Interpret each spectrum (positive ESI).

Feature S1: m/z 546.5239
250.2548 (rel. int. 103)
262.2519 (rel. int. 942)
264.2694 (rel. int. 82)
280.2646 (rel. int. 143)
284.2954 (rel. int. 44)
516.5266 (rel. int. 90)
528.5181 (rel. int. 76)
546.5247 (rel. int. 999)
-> A weak lead: Cer 36:2;O2, C36H69NO3, [M+H-H2O]+. Elutes at 420 s.
Annotated peaks: m/z 262.2519 C18H32N+ | m/z 264.2694 C18H34N+ | m/z 280.2646 C18H34NO+ | m/z 284.2954 C18H38NO+ | m/z 546.5247 C36H68NO2+ precursor

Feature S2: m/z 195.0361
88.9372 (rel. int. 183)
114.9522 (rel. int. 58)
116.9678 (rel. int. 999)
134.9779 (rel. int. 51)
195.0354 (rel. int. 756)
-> Likely inorganic or metal-containing ion. Elutes at 425 s.

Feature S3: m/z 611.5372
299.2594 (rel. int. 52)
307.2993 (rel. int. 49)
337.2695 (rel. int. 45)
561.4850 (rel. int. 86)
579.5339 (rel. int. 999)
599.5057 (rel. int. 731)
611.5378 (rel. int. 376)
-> Likely inorganic or metal-containing ion. Elutes at 438 s.

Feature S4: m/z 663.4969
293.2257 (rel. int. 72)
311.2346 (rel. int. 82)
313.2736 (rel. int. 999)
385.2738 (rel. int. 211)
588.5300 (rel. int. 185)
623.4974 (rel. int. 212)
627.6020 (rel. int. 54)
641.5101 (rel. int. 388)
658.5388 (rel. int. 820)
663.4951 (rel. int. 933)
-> Tentative composition C41H68NaO5+. Elutes at 446 s.
Annotated peaks: m/z 313.2736 C19H37O3+ | m/z 385.2738 C25H37O3+ | m/z 663.4951 C41H68NaO5+ precursor

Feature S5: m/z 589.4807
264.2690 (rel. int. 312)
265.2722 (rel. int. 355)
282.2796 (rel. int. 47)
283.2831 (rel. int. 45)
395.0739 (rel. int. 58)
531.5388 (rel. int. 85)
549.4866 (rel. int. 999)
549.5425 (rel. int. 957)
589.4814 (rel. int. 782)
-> Ion formula C35H66NaO5+; adduct and structure open. Another ion of the same compound would help confirm this. Elutes at 448 s.

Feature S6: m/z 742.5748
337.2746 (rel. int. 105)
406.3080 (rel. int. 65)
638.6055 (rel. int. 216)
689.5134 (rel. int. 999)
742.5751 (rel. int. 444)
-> Formula candidates: C42H81NO7P+ 0.72. Top candidate: [M+H]+ of C42H80NO7P. Under C42H81NO7P+: peaks explained: 638.6055 C40H80NO4+, 337.2746 C21H37O3+. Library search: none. Elutes at 451 s.

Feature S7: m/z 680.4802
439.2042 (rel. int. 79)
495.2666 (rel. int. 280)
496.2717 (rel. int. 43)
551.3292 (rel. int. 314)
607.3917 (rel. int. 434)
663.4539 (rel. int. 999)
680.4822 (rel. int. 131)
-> Likely Tris(2,4-di-tert-butylphenyl)phosphate, CC(C)(C)c1ccc(OP(=O)(Oc2ccc(C(C)(C)C)cc2C(C)(C)C)Oc2ccc(C(C)(C)C)cc2C(C)(C)C)c(C(C)(C)C)c1 (C42H63O4P, [M+NH4]+). Class: Organic phosphoric acids and derivatives. Elutes at 454 s.
Chance of each structure for C42H63O4P [M+NH4]+: Tris(2,4-di-tert-butylphenyl)phosphate, CC(C)(C)c1ccc(OP(=O)(Oc2ccc(C(C)(C)C)cc2C(C)(C)C)Oc2ccc(C(C)(C)C)cc2C(C)(C)C)c(C(C)(C)C)c1 (0.73) | tris(3,5-ditert-butylphenyl) phosphate, CC(C)(C)c1cc(OP(=O)(Oc2cc(C(C)(C)C)cc(C(C)(C)C)c2)Oc2cc(C(C)(C)C)cc(C(C)(C)C)c2)cc(C(C)(C)C)c1 (0.04) | something else (0.23)
Annotated peaks: m/z 439.2042 C26H32O4P+ | m/z 495.2666 C30H40O4P+ | m/z 551.3292 C34H48O4P+ | m/z 607.3917 C38H56O4P+ (loss of C4H11N) | m/z 663.4539 C42H64O4P+ (loss of NH3) | m/z 680.4822 C42H67NO4P+ precursor

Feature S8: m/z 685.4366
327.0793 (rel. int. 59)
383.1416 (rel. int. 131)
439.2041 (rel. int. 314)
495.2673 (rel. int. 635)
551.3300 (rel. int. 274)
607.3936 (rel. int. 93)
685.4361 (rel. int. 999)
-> [M+Na]+ of C42H63O4P; best candidate, uncertain: Tris(2,4-di-tert-butylphenyl)phosphate, CC(C)(C)c1ccc(OP(=O)(Oc2ccc(C(C)(C)C)cc2C(C)(C)C)Oc2ccc(C(C)(C)C)cc2C(C)(C)C)c(C(C)(C)C)c1. Elutes at 456 s.
Chance of each structure for C42H63O4P [M+Na]+: Tris(2,4-di-tert-butylphenyl)phosphate, CC(C)(C)c1ccc(OP(=O)(Oc2ccc(C(C)(C)C)cc2C(C)(C)C)Oc2ccc(C(C)(C)C)cc2C(C)(C)C)c(C(C)(C)C)c1 (0.62) | tris(3,5-ditert-butylphenyl) phosphate, CC(C)(C)c1cc(OP(=O)(Oc2cc(C(C)(C)C)cc(C(C)(C)C)c2)Oc2cc(C(C)(C)C)cc(C(C)(C)C)c2)cc(C(C)(C)C)c1 (0.05) | something else (0.33)
Annotated peaks: m/z 383.1416 C22H24O4P+ | m/z 439.2041 C26H32O4P+ | m/z 495.2673 C30H40O4P+ | m/z 551.3300 C34H48O4P+ | m/z 607.3936 C38H56O4P+ (loss of C4H7Na) | m/z 685.4361 C42H63NaO4P+ precursor

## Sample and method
Organism or sample type: Rattus norvegicus
Preparation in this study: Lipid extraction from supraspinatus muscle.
Run details: setting: right shoulder; health: rotator cuff tear; material: supraspinatus muscle; time: 0 days after surgery
Dataset: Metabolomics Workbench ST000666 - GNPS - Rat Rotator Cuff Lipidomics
